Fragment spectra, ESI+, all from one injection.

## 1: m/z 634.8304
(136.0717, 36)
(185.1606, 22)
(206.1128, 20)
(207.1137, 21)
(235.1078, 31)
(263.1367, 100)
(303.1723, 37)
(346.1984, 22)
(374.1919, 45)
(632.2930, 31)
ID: No confident match or formula. RT = 3.8 min

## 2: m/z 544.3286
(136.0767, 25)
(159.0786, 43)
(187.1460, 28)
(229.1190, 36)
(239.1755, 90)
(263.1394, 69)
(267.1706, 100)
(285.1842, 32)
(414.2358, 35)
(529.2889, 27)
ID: Not annotated. RT = 3.8 min

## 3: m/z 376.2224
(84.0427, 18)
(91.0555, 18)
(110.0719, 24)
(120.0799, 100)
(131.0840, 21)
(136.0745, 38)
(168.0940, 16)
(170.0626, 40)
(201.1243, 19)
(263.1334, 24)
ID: Best ion formula, uncertain: C20H30N3O4+. RT = 3.8 min

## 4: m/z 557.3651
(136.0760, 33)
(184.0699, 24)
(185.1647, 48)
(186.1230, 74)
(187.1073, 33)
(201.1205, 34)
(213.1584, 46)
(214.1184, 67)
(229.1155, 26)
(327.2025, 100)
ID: Best ion formula, uncertain: C26H49N6O7+. RT = 3.8 min.
Ranked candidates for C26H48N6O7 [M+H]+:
- CCC(C)C(NC(=O)C(NC(=O)C(NC(=O)C(NC(=O)C(N)CC(N)=O)C(C)C)C(C)CC)C(C)C)C(=O)O (in silico): 5%
- CCC(C)C(NC(=O)C(NC(=O)C(NC(=O)C(NC(=O)CNC(=O)CN)C(C)C)C(C)CC)C(C)C)C(=O)O (in silico): 3%
- CCC(C)C(N)C(=O)NC(C(=O)NC(CC(N)=O)C(=O)NC(C(=O)NC(CC(C)C)C(=O)O)C(C)C)C(C)C (in silico): 3%
- something else: 89%
Fragment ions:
- m/z 136.0760 C8H10NO+
- m/z 185.1647 C10H21N2O+
- m/z 186.1230 C8H16N3O2+
- m/z 187.1073 C8H15N2O3+
- m/z 214.1184 C9H16N3O3+
- m/z 327.2025 C15H27N4O4+

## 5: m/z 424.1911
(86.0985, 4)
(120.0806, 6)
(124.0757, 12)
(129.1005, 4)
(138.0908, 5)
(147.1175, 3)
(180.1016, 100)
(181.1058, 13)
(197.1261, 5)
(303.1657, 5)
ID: By mass alone: 124.0757 C7H10NO+, 120.0806 C8H10N+. RT = 3.9 min

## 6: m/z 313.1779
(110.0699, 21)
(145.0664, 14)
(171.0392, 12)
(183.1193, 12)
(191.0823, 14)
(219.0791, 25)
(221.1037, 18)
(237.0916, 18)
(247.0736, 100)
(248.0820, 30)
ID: Best ion formula, uncertain: C20H25O3+. This spectrum alone may not be enough to confirm it. Some main peaks are unassigned, so the spectrum may be mixed. RT = 3.9 min

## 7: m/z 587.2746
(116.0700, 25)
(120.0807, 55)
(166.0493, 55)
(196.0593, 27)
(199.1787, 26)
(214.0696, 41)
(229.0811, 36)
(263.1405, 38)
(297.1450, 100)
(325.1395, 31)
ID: By mass alone: 120.0807 C8H10N+, 116.0700 C5H10NO2+. RT = 4.3 min

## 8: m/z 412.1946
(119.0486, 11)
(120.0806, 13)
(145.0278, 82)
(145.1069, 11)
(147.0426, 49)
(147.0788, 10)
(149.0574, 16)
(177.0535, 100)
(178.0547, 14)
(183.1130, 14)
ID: Best ion formula, uncertain: C20H30NO8+. RT = 4.3 min.
Fragment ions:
- m/z 119.0486 C8H7O+
- m/z 145.0278 C9H5O2+
- m/z 177.0535 C10H9O3+

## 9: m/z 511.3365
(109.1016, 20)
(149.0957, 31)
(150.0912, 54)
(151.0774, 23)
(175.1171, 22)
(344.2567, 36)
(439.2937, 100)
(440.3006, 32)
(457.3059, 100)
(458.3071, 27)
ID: Best ion formula, uncertain: C27H47N2O7+. RT = 5.2 min.
Fragment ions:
- m/z 109.1016 C8H13+
- m/z 149.0957 C10H13O+
- m/z 150.0912 C9H12NO+
- m/z 344.2567 C22H34NO2+ loss of C5H13NO5
- m/z 439.2937 C27H39N2O3+ loss of H8O4
- m/z 440.3006 C24H42NO6+ loss of C3H5NO
- m/z 457.3059 C27H41N2O4+ loss of 3 H2O

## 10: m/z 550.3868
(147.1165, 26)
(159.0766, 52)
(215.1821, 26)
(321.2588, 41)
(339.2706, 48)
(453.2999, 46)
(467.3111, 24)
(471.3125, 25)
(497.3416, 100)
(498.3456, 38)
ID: By mass alone: 159.0766 C6H11N2O3+, 147.1165 C11H15+. RT = 5.3 min

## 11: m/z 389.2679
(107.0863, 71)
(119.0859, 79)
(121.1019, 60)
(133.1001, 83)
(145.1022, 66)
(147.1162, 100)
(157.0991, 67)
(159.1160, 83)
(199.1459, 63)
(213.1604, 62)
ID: Composition C24H37O4+; not identified further. A better scan would help confirm this. RT = 5.4 min.
Fragment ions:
- m/z 107.0863 C8H11+
- m/z 119.0859 C9H11+
- m/z 121.1019 C9H13+
- m/z 133.1001 C10H13+
- m/z 147.1162 C11H15+
- m/z 159.1160 C12H15+

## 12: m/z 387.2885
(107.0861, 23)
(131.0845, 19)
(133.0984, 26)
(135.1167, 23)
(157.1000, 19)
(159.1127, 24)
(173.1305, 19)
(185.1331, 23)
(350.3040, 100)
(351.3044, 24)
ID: Composition C25H39O3+; not identified further. Some main peaks are unassigned, so the spectrum may be mixed. RT = 5.7 min

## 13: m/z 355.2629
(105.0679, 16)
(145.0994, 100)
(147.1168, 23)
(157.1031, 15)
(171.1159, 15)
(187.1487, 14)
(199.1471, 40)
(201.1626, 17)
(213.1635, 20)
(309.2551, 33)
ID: Best ion formula, uncertain: C24H35O2+. May be an in-source fragment. RT = 5.9 min

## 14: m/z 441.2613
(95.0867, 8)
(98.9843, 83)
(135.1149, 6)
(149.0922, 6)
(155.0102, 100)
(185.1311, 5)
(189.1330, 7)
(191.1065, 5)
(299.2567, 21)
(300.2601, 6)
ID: Best ion formula, uncertain: C20H42O8P+. RT = 6.1 min.
Fragment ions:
- m/z 98.9843 H4O4P+
- m/z 155.0102 C3H8O5P+
- m/z 191.1065 C12H15O2+
- m/z 299.2567 C18H35O3+ loss of C2H7O5P

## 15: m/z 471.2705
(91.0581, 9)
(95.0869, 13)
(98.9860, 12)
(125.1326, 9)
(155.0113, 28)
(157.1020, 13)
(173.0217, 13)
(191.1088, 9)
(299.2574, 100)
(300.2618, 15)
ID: Likely the lipid LPG 15:0 (C21H43O9P, [M+H]+). RT = 6.1 min.
Fragment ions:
- m/z 125.1326 C9H17+
- m/z 155.0113 C3H8O5P+
- m/z 157.1020 C12H13+
- m/z 173.0217 C3H10O6P+
- m/z 299.2574 C18H35O3+ loss of C3H9O6P

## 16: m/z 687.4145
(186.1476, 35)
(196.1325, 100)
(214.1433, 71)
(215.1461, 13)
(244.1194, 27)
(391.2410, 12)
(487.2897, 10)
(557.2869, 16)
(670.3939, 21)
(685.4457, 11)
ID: Best ion formula, uncertain: C33H59N4O11+. Likely class: Peptidomimetics. RT = 6.5 min.
Fragment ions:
- m/z 196.1325 C11H18NO2+
- m/z 214.1433 C11H20NO3+
- m/z 244.1194 C14H16N2O2+•
- m/z 487.2897 C25H43O9+
- m/z 670.3939 C33H56N3O11+ loss of NH3

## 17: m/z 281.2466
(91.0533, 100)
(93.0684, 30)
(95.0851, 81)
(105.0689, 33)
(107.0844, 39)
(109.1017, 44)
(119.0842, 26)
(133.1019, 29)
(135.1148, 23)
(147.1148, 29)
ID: Best ion formula, uncertain: C18H33O2+. Another ion of the same compound would help confirm this. RT = 6.9 min.
Fragment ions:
- m/z 91.0533 C7H7+ loss of C11H26O2
- m/z 95.0851 C7H11+ loss of C11H22O2
- m/z 105.0689 C8H9+ loss of C10H24O2
- m/z 109.1017 C8H13+ loss of C10H20O2
- m/z 133.1019 C10H13+ loss of C8H20O2

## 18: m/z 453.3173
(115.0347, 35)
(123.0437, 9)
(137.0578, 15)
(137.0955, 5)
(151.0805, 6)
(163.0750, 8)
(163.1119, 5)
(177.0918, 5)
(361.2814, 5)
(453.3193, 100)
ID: By mass alone: 163.1119 C11H15O+. RT = 6.9 min

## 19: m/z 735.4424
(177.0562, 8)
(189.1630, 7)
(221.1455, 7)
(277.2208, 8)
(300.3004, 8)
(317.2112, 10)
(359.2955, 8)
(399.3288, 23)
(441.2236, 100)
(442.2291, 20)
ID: Not annotated. RT = 7.1 min

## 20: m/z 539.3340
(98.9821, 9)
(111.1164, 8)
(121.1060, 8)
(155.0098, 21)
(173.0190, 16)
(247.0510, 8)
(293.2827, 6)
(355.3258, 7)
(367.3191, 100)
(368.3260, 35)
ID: Likely the lipid LPG 20:1 (C26H51O9P, [M+H]+). RT = 7.4 min.
Fragment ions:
- m/z 111.1164 C8H15+
- m/z 155.0098 C3H8O5P+
- m/z 247.0510 C13H12O3P+
- m/z 293.2827 C20H37O+
- m/z 367.3191 C23H43O3+ loss of C3H9O6P

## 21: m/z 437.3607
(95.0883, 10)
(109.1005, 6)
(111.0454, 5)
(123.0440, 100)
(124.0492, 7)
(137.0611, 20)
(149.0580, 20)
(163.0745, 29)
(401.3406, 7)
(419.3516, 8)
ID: By mass alone: 123.0440 C7H7O2+, 109.1005 C8H13+. RT = 7.7 min

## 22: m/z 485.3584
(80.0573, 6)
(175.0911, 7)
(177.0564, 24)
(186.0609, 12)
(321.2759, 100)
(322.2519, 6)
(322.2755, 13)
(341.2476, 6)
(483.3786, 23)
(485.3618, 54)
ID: Ranked ion formulas (unconfirmed): C26H49N2O6+ (53% of fragment height). RT = 8.2 min

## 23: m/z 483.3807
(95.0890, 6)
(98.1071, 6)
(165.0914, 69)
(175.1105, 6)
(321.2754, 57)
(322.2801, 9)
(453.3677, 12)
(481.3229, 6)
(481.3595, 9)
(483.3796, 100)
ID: By mass alone: 165.0914 C10H13O2+. RT = 8.3 min

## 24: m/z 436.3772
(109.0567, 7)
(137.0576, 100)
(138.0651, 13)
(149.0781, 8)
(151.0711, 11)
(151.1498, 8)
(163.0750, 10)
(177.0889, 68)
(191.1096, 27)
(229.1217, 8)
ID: Best ion formula, uncertain: C27H50NO3+. Some main peaks are unassigned, so the spectrum may be mixed. RT = 8.6 min

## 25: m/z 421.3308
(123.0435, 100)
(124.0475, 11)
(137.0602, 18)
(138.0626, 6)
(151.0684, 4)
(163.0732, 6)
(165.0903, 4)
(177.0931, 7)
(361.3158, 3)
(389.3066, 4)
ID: Ion C26H45O4+, likely [M+H]+ of C26H44O4; structure open. RT = 8.8 min.
Fragment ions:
- m/z 123.0435 C7H7O2+
- m/z 137.0602 C8H9O2+
- m/z 165.0903 C10H13O2+

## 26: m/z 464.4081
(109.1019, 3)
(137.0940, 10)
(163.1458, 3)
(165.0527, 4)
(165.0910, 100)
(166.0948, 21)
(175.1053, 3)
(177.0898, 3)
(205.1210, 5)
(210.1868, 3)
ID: Ranked ion formulas (unconfirmed): C29H54NO3+ (32% of fragment height). RT = 9.2 min

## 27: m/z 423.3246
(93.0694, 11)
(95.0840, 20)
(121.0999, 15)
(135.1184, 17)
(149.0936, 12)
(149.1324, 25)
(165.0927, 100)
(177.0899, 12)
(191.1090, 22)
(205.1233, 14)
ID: Best ion formula, uncertain: C29H43O2+. Another ion of the same compound would help confirm this. Some main peaks are unassigned, so the spectrum may be mixed. RT = 9.3 min

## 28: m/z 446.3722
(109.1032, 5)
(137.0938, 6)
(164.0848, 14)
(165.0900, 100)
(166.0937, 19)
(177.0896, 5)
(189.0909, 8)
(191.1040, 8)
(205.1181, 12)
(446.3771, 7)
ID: Ranked ion formulas (unconfirmed): C27H48N3O2+ (52% of fragment height); C25H53NO3P+ (44% of fragment height). The first would be C27H47N3O2 as [M+H]+. If C27H48N3O2+: assigned ions: 189.0909 C12H13O2+, 165.0900 C10H13O2+. RT = 9.3 min

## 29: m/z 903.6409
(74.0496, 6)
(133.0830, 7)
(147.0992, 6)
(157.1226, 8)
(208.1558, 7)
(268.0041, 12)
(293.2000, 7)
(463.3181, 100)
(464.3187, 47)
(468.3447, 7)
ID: Best ion formula, uncertain: C58H88NaO6+. Another ion of the same compound would help confirm this. RT = 9.3 min.
Fragment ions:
- m/z 157.1226 C9H17O2+

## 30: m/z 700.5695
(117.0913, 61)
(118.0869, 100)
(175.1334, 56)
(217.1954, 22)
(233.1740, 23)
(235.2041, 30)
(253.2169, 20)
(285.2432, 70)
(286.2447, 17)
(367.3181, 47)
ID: Best ion formula, uncertain: C40H78NO8+. RT = 9.4 min.
Fragment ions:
- m/z 117.0913 C6H13O2+
- m/z 118.0869 C5H12NO2+
- m/z 175.1334 C9H19O3+
- m/z 217.1954 C16H25+
- m/z 233.1740 C12H25O4+
- m/z 253.2169 C16H29O2+
- m/z 285.2432 C17H33O3+

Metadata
Source: Mus musculus
Instrument: maXis
Preparation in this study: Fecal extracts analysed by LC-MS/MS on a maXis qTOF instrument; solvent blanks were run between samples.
Time: before antibiotics
Material: feces
Treatment: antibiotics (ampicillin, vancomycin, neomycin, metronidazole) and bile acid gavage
Method: maXis qTOF, LC-MS/MS
Study: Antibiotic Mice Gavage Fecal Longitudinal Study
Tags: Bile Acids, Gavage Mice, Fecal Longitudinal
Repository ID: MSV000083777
